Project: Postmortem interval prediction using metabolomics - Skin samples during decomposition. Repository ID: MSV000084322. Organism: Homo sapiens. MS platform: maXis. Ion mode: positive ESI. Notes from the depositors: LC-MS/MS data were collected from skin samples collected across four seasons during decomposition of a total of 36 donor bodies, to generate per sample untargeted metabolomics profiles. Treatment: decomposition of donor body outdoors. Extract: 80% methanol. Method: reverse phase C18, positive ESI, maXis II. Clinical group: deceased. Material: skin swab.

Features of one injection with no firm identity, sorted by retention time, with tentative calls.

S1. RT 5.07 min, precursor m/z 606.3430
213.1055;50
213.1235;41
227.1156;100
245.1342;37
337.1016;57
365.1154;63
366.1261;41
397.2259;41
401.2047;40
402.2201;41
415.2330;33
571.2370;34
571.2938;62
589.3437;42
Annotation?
Ion formula probably C29H52NO12+. Another ion of the same compound would help confirm this.

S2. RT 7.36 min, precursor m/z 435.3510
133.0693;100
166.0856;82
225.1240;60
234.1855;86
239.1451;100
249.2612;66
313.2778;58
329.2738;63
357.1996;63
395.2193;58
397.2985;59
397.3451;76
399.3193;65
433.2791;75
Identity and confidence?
Ion formula probably C27H47O4+. A better scan would help confirm this. Some main peaks are unassigned, so the spectrum may be mixed.

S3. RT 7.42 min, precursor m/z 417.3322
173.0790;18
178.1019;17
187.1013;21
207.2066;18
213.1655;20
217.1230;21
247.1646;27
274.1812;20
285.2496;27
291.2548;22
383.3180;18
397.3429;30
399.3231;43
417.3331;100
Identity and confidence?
Mass differences fit H2O to 399.3231. Ion formula probably C27H45O3+. A better scan would help confirm this. Some main peaks are unassigned, so the spectrum may be mixed.

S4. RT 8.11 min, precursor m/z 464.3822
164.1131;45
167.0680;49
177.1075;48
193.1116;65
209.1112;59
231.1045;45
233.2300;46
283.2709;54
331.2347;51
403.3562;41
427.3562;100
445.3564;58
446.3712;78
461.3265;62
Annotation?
Mass differences fit H2O to 446.3712.
